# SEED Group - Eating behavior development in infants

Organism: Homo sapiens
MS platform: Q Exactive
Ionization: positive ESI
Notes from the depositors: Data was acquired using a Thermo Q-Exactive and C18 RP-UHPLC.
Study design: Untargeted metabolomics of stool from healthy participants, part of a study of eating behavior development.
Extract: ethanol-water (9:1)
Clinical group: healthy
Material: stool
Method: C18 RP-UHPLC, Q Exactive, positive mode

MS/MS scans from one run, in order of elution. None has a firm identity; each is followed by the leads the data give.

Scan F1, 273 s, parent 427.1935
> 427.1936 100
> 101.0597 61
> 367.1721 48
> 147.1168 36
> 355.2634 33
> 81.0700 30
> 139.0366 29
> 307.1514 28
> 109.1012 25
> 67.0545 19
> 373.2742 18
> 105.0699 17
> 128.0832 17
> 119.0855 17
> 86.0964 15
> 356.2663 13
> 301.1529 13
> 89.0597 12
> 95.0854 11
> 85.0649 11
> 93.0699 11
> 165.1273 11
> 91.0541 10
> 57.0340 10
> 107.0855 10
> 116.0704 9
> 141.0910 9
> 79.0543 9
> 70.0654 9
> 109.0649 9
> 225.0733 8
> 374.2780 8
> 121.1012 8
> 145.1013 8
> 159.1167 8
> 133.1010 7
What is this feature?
Mass differences fit C2H4O2 to 367.1721. By mass alone: 165.1273 C11H17O+, 159.1167 C12H15+, 147.1168 C11H15+, 145.1013 C11H13+, 141.0910 C8H13O2+, 121.1012 C9H13+, 119.0855 C9H11+, 116.0704 C5H10NO2+, 109.1012 C8H13+, 109.0649 C7H9O+, 107.0855 C8H11+, 105.0699 C8H9+, 101.0597 C5H9O2+, 95.0854 C7H11+, 93.0699 C7H9+, 91.0541 C7H7+, 89.0597 C4H9O2+, 86.0964 C5H12N+, 85.0649 C5H9O+, 81.0700 C6H9+, 79.0543 C6H7+, 70.0654 C4H8N+, 67.0545 C5H7+, 57.0340 C3H5O+. Commonly read as 91.0541 (benzyl or tropylium), 89.0597 (polyethylene glycol unit), 86.0964 (leucine or isoleucine immonium), though other structures fit.

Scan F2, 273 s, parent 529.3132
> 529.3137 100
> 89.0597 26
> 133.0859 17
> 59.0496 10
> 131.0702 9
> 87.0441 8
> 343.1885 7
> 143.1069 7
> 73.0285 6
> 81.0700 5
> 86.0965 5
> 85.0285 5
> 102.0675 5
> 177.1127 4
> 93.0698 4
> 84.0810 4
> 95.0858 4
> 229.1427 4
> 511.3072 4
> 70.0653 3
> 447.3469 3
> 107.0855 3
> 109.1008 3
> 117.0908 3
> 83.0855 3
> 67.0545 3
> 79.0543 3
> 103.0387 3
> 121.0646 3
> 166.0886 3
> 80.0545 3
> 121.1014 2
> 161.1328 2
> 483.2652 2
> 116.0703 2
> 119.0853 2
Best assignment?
By mass alone: 161.1328 C12H17+, 143.1069 C8H15O2+, 131.0702 C6H11O3+, 121.1014 C9H13+, 121.0646 C8H9O+, 119.0853 C9H11+, 117.0908 C6H13O2+, 116.0703 C5H10NO2+, 109.1008 C8H13+, 107.0855 C8H11+, 103.0387 C4H7O3+, 95.0858 C7H11+, 93.0698 C7H9+, 89.0597 C4H9O2+, 87.0441 C4H7O2+, 86.0965 C5H12N+, 85.0285 C4H5O2+, 84.0810 C5H10N+, 83.0855 C6H11+, 81.0700 C6H9+, 79.0543 C6H7+, 73.0285 C3H5O2+, 70.0653 C4H8N+, 67.0545 C5H7+, 59.0496 C3H7O+. Commonly read as 89.0597 (polyethylene glycol unit), 86.0965 (leucine or isoleucine immonium), 84.0810 (lysine or pipecolate immonium), though other structures fit.

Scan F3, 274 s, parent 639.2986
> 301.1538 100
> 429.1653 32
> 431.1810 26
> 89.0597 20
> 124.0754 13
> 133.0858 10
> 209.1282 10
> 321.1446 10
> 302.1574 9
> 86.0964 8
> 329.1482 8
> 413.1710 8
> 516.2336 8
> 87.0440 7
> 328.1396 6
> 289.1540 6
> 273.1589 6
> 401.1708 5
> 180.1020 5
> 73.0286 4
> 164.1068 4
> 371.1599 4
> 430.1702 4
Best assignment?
By mass alone: 124.0754 C7H10NO+, 89.0597 C4H9O2+, 87.0440 C4H7O2+, 86.0964 C5H12N+. Commonly read as 89.0597 (polyethylene glycol unit), though other structures fit.

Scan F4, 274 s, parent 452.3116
> 452.3116 100 C24H42N3O5+ (precursor)
> 110.0712 49 C5H8N3+
> 156.0768 30 C6H10N3O2+
> 406.3065 20 C23H40N3O3+
> 81.0699 10 C6H9+
> 251.1789 9
> 109.1012 8 C8H13+
> 379.2991 8
> 95.0854 7 C7H11+
> 95.0603 7 C5H7N2+
> 107.0854 6 C8H11+
> 112.0870 5 C5H10N3+
> 67.0546 5 C5H7+
> 145.1010 5 C11H13+
> 397.3090 5
> 85.0648 5 C5H9O+
> 125.0961 5 C8H13O+
> 215.1270 5 C11H19O4+
> 89.0597 4
> 70.0653 4 C4H8N+
> 93.0700 4 C7H9+
> 380.3027 4
> 171.1166 4 C13H15+
> 306.1692 4 C17H24NO4+
> 159.1167 4 C12H15+
> 169.1011 4 C13H13+
> 97.1012 4 C7H13+
> 133.1012 4
> 99.0804 4 C6H11O+
> 143.0853 3 C11H11+
> 252.1829 3
> 269.1895 3
> 197.1324 3 C15H17+
> 119.0855 3 C9H11+
> 121.1009 3 C9H13+
> 86.0964 3 C5H12N+
Identity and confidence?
Likely formula C24H41N3O5 ([M+H]+, ion C24H42N3O5+).

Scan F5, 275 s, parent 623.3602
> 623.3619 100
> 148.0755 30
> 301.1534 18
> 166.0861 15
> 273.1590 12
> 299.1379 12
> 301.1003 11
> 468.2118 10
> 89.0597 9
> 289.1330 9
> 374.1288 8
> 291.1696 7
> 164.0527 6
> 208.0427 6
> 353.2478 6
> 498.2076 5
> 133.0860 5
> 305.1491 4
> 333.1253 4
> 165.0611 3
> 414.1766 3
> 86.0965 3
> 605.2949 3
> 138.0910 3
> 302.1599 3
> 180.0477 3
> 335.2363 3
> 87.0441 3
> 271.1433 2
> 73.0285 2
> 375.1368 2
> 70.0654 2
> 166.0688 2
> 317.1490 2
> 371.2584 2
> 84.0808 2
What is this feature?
By mass alone: 138.0910 C8H12NO+, 89.0597 C4H9O2+, 87.0441 C4H7O2+, 86.0965 C5H12N+, 84.0808 C5H10N+, 73.0285 C3H5O2+, 70.0654 C4H8N+. Commonly read as 89.0597 (polyethylene glycol unit), though other structures fit.

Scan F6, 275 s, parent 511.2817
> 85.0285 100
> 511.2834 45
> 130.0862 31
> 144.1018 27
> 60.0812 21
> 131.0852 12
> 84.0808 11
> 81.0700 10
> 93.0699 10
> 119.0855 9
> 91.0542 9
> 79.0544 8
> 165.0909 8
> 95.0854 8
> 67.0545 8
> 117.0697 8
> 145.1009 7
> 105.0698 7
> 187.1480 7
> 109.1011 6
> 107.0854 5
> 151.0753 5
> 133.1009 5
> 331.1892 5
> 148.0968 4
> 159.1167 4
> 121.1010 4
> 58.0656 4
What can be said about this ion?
By mass alone: 145.1009 C11H13+, 144.1018 C7H14NO2+, 131.0852 C10H11+, 130.0862 C6H12NO2+, 119.0855 C9H11+, 117.0697 C9H9+, 109.1011 C8H13+, 107.0854 C8H11+, 105.0698 C8H9+, 95.0854 C7H11+, 93.0699 C7H9+, 91.0542 C7H7+, 85.0285 C4H5O2+, 84.0808 C5H10N+, 81.0700 C6H9+, 79.0544 C6H7+, 67.0545 C5H7+, 60.0812 C3H10N+. Commonly read as 85.0285 (the acylcarnitine marker), though other structures fit.

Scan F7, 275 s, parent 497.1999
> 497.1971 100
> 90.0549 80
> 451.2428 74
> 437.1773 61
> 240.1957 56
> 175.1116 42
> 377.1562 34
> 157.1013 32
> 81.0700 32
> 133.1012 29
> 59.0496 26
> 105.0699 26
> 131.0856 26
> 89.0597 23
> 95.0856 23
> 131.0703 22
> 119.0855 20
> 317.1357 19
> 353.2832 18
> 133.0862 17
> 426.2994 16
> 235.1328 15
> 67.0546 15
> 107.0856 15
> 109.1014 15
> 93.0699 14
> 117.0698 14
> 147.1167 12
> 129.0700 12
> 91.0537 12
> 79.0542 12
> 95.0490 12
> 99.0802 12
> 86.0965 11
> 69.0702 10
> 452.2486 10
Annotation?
Mass differences fit C6H12O6 to 317.1357. By mass alone: 157.1013 C12H13+, 147.1167 C11H15+, 131.0856 C10H11+, 131.0703 C6H11O3+, 129.0700 C10H9+, 119.0855 C9H11+, 117.0698 C9H9+, 109.1014 C8H13+, 107.0856 C8H11+, 105.0699 C8H9+, 99.0802 C6H11O+, 95.0856 C7H11+, 95.0490 C6H7O+, 93.0699 C7H9+, 91.0537 C7H7+, 90.0549 C3H8NO2+, 89.0597 C4H9O2+, 86.0965 C5H12N+, 81.0700 C6H9+, 79.0542 C6H7+, 69.0702 C5H9+, 67.0546 C5H7+, 59.0496 C3H7O+. Commonly read as 91.0537 (benzyl or tropylium), 89.0597 (polyethylene glycol unit), though other structures fit.

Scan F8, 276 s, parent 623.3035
> 301.1538 100 C17H21N2O3+
> 208.0968 81 C11H14NO3+
> 148.0756 77 C9H10NO+
> 468.2122 71 C25H30N3O6+
> 299.1388 65 C17H19N2O3+
> 166.0862 50 C9H12NO2+
> 353.2468 46 C24H33O2+
> 333.1807 44 C18H25N2O4+
> 273.1587 40 C16H21N2O2+
> 89.0596 39
> 305.1480 38
> 301.1012 31 C24H13+
> 498.2142 31 C30H30N2O5+•
> 289.1365 25
> 291.1698 25 C16H23N2O3+
> 192.1019 23 C11H14NO2+
> 138.0912 23 C8H12NO+
> 210.1120 22 C11H16NO3+
> 414.1778 22 C22H26N2O6+•
> 605.2931 21
> 374.1299 20
> 287.1386 19 C16H19N2O3+
> 164.0530 18
> 208.0428 18
> 317.1485 17 C17H21N2O4+
> 371.2567 17
> 466.1975 17 C25H28N3O6+
> 133.0860 15
> 354.2490 15
> 243.1355 15
> 124.0754 14 C7H10NO+
> 307.2428 14 C23H31+
> 499.2281 13
> 165.0612 13
> 84.0809 13 C5H10N+
> 469.2143 13
Annotation?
Best ion formula, uncertain: C33H43N4O8+.
